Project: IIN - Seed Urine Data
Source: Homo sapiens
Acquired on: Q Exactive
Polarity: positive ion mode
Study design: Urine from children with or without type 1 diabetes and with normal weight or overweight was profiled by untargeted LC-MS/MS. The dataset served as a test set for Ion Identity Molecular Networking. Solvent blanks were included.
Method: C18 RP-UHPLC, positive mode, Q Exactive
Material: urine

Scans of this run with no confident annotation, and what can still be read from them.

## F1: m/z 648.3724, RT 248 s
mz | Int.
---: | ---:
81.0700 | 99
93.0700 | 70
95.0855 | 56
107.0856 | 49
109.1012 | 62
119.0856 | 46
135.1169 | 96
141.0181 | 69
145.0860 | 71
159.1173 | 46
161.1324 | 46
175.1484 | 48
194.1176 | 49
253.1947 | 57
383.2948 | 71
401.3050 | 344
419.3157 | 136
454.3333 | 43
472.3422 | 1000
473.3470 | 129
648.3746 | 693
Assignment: Tentative composition C35H54NO10+.
Peak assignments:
- m/z 648.3746 C35H54NO10+ precursor
- m/z 472.3422 C29H46NO4+
- m/z 454.3333 C29H44NO3+
- m/z 419.3157 C26H43O4+
- m/z 401.3050 C26H41O3+
- m/z 383.2948 C26H39O2+
- m/z 253.1947 C19H25+
- m/z 194.1176 C11H16NO2+
- m/z 175.1484 C13H19+
- m/z 161.1324 C12H17+
- m/z 159.1173 C12H15+
- m/z 145.0860 C7H13O3+
- m/z 141.0181 C6H5O4+
- m/z 135.1169 C10H15+
- m/z 119.0856 C9H11+
- m/z 109.1012 C8H13+
- m/z 107.0856 C8H11+
- m/z 95.0855 C7H11+
- m/z 93.0700 C7H9+
- m/z 81.0700 C6H9+

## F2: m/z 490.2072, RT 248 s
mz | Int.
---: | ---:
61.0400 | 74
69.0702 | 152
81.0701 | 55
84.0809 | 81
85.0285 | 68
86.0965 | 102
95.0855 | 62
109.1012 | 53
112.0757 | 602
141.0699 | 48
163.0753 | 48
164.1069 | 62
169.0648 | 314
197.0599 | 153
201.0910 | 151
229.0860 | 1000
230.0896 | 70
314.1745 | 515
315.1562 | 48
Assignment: C25H32NO9+; most likely C25H31NO9 as [M+H]+. No structure assigned.
Peak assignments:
- m/z 314.1745 C19H24NO3+
- m/z 229.0860 C14H13O3+
- m/z 201.0910 C13H13O2+
- m/z 197.0599 C13H9O2+
- m/z 169.0648 C12H9O+
- m/z 164.1069 C10H14NO+
- m/z 163.0753 C10H11O2+
- m/z 141.0699 C11H9+
- m/z 112.0757 C6H10NO+
- m/z 109.1012 C8H13+
- m/z 95.0855 C7H11+
- m/z 86.0965 C5H12N+
- m/z 85.0285 C4H5O2+
- m/z 84.0809 C5H10N+
- m/z 81.0701 C6H9+
- m/z 69.0702 C5H9+
Candidates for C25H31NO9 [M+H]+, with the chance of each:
- COc1cc(C=CC=CC=CC(=O)N2CCCCC2)ccc1OC1OC(C(=O)O)C(O)C(O)C1O (in silico) 0.15
- not listed 0.85

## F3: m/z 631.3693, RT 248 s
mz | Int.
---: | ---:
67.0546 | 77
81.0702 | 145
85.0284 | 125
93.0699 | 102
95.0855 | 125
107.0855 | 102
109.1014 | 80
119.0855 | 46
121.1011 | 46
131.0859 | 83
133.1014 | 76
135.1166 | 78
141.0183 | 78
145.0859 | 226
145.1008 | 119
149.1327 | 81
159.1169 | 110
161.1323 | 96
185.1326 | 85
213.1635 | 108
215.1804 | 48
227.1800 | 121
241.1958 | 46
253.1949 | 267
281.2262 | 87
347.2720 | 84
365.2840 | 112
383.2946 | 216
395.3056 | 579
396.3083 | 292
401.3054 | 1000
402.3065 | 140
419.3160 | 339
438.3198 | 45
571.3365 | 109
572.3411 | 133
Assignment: C32H55O12+; most likely C32H54O12 as [M+H]+. No structure assigned.
Peak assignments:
- m/z 419.3160 C26H43O4+
- m/z 401.3054 C26H41O3+
- m/z 281.2262 C21H29+
- m/z 253.1949 C19H25+
- m/z 241.1958 C18H25+
- m/z 227.1800 C17H23+
- m/z 215.1804 C16H23+
- m/z 213.1635 C16H21+
- m/z 185.1326 C14H17+
- m/z 161.1323 C12H17+
- m/z 159.1169 C12H15+
- m/z 149.1327 C11H17+
- m/z 145.1008 C11H13+
- m/z 145.0859 C7H13O3+
- m/z 141.0183 C6H5O4+
- m/z 135.1166 C10H15+
- m/z 133.1014 C10H13+
- m/z 131.0859 C10H11+
- m/z 121.1011 C9H13+
- m/z 119.0855 C9H11+
- m/z 109.1014 C8H13+
- m/z 107.0855 C8H11+
- m/z 95.0855 C7H11+
- m/z 93.0699 C7H9+
- m/z 85.0284 C4H5O2+
- m/z 81.0702 C6H9+
- m/z 67.0546 C5H7+

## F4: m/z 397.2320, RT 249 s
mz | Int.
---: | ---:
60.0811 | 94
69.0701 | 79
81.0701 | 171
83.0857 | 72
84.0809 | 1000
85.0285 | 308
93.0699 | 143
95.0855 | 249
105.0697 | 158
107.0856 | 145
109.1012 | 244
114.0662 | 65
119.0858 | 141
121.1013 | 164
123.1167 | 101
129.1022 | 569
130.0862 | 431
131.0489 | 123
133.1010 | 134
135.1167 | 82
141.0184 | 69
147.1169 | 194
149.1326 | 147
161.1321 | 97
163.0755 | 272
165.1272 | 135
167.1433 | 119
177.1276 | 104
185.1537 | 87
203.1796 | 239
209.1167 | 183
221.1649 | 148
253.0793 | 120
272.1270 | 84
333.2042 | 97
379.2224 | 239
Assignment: Tentative composition C20H33N2O6+.
Peak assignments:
- m/z 379.2224 C20H31N2O5+ loss of H2O
- m/z 221.1649 C13H21N2O+
- m/z 209.1167 C12H17O3+
- m/z 203.1796 C15H23+
- m/z 185.1537 C11H21O2+
- m/z 177.1276 C12H17O+
- m/z 167.1433 C11H19O+
- m/z 165.1272 C11H17O+
- m/z 163.0755 C10H11O2+
- m/z 161.1321 C12H17+
- m/z 149.1326 C11H17+
- m/z 147.1169 C11H15+
- m/z 141.0184 C6H5O4+
- m/z 135.1167 C10H15+
- m/z 133.1010 C10H13+
- m/z 131.0489 C9H7O+
- m/z 130.0862 C6H12NO2+
- m/z 129.1022 C6H13N2O+
- m/z 123.1167 C9H15+
- m/z 121.1013 C9H13+
- m/z 119.0858 C9H11+
- m/z 109.1012 C8H13+
- m/z 107.0856 C8H11+
- m/z 105.0697 C8H9+
- m/z 95.0855 C7H11+
- m/z 93.0699 C7H9+
- m/z 85.0285 C4H5O2+
- m/z 84.0809 C5H10N+
- m/z 83.0857 C6H11+
- m/z 81.0701 C6H9+
- m/z 69.0701 C5H9+
- m/z 60.0811 C3H10N+

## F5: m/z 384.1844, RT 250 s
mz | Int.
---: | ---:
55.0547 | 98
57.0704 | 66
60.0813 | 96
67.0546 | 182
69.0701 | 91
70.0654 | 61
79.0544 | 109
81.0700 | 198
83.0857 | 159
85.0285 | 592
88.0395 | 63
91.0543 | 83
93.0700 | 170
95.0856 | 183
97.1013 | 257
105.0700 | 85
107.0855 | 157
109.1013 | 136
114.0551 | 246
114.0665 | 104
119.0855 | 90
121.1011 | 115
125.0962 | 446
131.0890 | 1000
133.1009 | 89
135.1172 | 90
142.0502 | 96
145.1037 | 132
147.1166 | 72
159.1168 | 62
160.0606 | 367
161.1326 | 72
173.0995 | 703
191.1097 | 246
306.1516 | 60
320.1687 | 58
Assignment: Tentative composition C19H30NO5S+. This ion alone may not settle the call.
Peak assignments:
- m/z 320.1687 C18H26NO2S+ loss of CH2O2 + H2O
- m/z 306.1516 C17H24NO2S+ loss of C2H6O3
- m/z 191.1097 C9H19O2S+
- m/z 173.0995 C9H17OS+
- m/z 161.1326 C12H17+
- m/z 160.0606 C6H10NO4+
- m/z 159.1168 C12H15+
- m/z 147.1166 C11H15+
- m/z 145.1037 C8H17S+
- m/z 142.0502 C6H8NO3+
- m/z 135.1172 C10H15+
- m/z 133.1009 C10H13+
- m/z 131.0890 C7H15S+
- m/z 125.0962 C8H13O+
- m/z 121.1011 C9H13+
- m/z 119.0855 C9H11+
- m/z 114.0551 C5H8NO2+
- m/z 109.1013 C8H13+
- m/z 107.0855 C8H11+
- m/z 105.0700 C8H9+
- m/z 97.1013 C7H13+
- m/z 95.0856 C7H11+
- m/z 93.0700 C7H9+
- m/z 91.0543 C7H7+
- m/z 88.0395 C3H6NO2+
- m/z 85.0285 C4H5O2+
- m/z 83.0857 C6H11+
- m/z 81.0700 C6H9+
- m/z 79.0544 C6H7+
- m/z 70.0654 C4H8N+
- m/z 69.0701 C5H9+
- m/z 67.0546 C5H7+
- m/z 60.0813 C3H10N+
- m/z 57.0704 C4H9+
- m/z 55.0547 C4H7+

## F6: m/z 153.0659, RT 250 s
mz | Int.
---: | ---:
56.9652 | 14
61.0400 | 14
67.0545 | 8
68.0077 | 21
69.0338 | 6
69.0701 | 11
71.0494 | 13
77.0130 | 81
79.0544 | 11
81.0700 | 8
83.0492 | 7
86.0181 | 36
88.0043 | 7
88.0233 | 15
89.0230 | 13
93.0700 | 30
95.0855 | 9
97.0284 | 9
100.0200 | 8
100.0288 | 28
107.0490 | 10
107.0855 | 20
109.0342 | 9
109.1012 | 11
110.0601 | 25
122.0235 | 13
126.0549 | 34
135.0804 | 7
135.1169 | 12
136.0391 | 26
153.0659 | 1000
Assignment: Likely N1-Methyl-2-pyridone-5-carboxamide, Cn1cc(C(N)=O)ccc1=O (C7H8N2O2, [M+H]+).
Peak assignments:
- m/z 153.0659 C7H9N2O2+ precursor
- m/z 136.0391 C7H6NO2+ loss of NH3
- m/z 126.0549 C6H8NO2+ loss of HCN
- m/z 122.0235 C6H4NO2+ loss of CH5N
- m/z 110.0601 C6H8NO+ loss of HNCO
- m/z 97.0284 C5H5O2+ loss of C2H4N2
- m/z 83.0492 C5H7O+ loss of C2H2N2O
- m/z 81.0700 C6H9+ loss of CN2O2
- m/z 79.0544 C6H7+ loss of CH2N2O2
- m/z 77.0130 C4HN2+ loss of C3H8O2
- m/z 71.0494 C4H7O+ loss of C3H2N2O
- m/z 69.0701 C5H9+ loss of C2N2O2
- m/z 69.0338 C4H5O+ loss of C3H4N2O
- m/z 67.0545 C5H7+ loss of C2H2N2O2
Candidates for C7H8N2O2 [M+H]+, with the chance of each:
- N1-Methyl-2-pyridone-5-carboxamide, Cn1cc(C(N)=O)ccc1=O 0.83
- not listed 0.17

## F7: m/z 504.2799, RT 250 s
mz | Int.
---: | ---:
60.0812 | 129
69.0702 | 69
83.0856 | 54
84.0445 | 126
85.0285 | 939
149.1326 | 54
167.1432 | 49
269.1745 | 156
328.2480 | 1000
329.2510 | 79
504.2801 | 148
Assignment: Tentative composition C24H42NO10+. A better scan would help confirm this.
Peak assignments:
- m/z 504.2801 C24H42NO10+ precursor
- m/z 328.2480 C18H34NO4+
- m/z 269.1745 C15H25O4+
- m/z 167.1432 C11H19O+
- m/z 149.1326 C11H17+
- m/z 85.0285 C4H5O2+
- m/z 84.0445 C4H6NO+
- m/z 83.0856 C6H11+
- m/z 69.0702 C5H9+
- m/z 60.0812 C3H10N+

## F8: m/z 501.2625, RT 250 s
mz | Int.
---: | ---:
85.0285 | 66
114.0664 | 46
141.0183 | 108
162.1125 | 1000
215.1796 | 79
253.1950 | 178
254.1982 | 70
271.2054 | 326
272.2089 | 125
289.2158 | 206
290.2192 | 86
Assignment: Small ions: 162.1125 C7H16NO3+, 85.0285 C4H5O2+. Formula candidates: C24H41N2O7S+, score 0.13.
